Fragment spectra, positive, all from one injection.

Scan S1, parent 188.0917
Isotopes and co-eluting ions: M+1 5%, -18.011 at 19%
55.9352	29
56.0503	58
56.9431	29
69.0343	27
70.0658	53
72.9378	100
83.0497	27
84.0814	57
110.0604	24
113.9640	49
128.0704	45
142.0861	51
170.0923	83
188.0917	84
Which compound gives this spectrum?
C8H14NO4+; most likely C8H13NO4 as [M+H]+. No structure assigned. Class: Carboxylic acids and derivatives. This scan alone may not settle the call. Estimated probability 0.79. Retention time: 2.3 min. CE 60.
Annotated peaks: 56.0503 C3H6N+; 69.0343 C4H5O+; 70.0658 C4H8N+; 83.0497 C5H7O+; 84.0814 C5H10N+; 110.0604 C6H8NO+ (loss of C2H6O3); 128.0704 C6H10NO2+ (loss of C2H4O2); 142.0861 C7H12NO2+ (loss of CH2O2); 188.0917 C8H14NO4+ precursor

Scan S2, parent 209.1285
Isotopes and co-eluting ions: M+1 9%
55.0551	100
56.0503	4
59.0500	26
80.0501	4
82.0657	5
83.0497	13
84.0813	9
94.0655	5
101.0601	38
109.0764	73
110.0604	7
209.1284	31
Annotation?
Best ion formula, uncertain: C11H17N2O2+. Estimated probability 0.82. Retention time: 2.8 min. CE 60.
Annotated peaks: 55.0551 C4H7+; 56.0503 C3H6N+; 59.0500 C3H7O+; 80.0501 C5H6N+; 82.0657 C5H8N+; 83.0497 C5H7O+; 84.0813 C5H10N+; 94.0655 C6H8N+; 101.0601 C5H9O2+; 109.0764 C6H9N2+; 110.0604 C6H8NO+ (loss of C5H9NO); 209.1284 C11H17N2O2+ precursor

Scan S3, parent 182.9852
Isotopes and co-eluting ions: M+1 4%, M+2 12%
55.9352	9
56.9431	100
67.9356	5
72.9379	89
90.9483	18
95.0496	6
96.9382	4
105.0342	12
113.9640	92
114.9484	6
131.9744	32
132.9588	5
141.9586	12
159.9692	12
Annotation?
Reads as inorganic or metal-containing ion. Estimated probability 0.80. Retention time: 2.7 min. CE 60.

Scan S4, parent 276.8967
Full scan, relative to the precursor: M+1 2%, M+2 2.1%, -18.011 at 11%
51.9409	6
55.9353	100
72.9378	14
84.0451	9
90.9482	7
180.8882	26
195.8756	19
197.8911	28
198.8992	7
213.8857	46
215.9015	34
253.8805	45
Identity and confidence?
Reads as inorganic or metal-containing ion. Estimated probability 0.80. Retention time: 2.2 min. CE 60.

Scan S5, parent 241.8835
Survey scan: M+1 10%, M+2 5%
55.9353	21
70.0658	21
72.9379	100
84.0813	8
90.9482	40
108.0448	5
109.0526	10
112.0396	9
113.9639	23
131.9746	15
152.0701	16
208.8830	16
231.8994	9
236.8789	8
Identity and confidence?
Reads as inorganic or metal-containing ion. Estimated probability 0.80. Retention time: 2.4 min. CE 60.

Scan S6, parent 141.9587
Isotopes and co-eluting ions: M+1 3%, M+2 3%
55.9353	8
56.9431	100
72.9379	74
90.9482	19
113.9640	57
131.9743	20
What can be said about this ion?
Reads as inorganic or metal-containing ion. Estimated probability 0.80. Retention time: 2.4 min. CE 60.

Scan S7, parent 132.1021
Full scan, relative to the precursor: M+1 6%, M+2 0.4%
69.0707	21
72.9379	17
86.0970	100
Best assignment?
Tentatively Isoleucine, CCC(C)C(N)C(=O)O or a related isomer (C6H13NO2, [M+H]+). Class: Carboxylic acids and derivatives. Estimated probability 0.61. Retention time: 2.8 min. CE 60.
Annotated peaks: 69.0707 C5H9+ (loss of CH5NO2); 86.0970 C5H12N+ (loss of CH2O2)
Structure candidates for C6H13NO2 [M+H]+, most likely first: Isoleucine, CCC(C)C(N)C(=O)O 0.61; Leucine, CC(C)CC(N)C(=O)O 0.06; none of these 0.33

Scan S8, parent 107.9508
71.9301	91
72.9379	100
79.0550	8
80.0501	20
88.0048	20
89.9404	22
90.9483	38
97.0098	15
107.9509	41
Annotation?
Reads as inorganic or metal-containing ion. Estimated probability 0.80. Retention time: 2.6 min. CE 60.

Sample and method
Sample origin: Rattus norvegicus
Acquired on: Thermo Q Exactive Orbitrap
Preparation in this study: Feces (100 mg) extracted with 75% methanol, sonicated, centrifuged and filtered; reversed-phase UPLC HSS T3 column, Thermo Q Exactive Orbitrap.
Sample: dose: 100 mg/kg body weight; health: CCl4-induced liver fibrosis; material: feces; time: 2 weeks
Title: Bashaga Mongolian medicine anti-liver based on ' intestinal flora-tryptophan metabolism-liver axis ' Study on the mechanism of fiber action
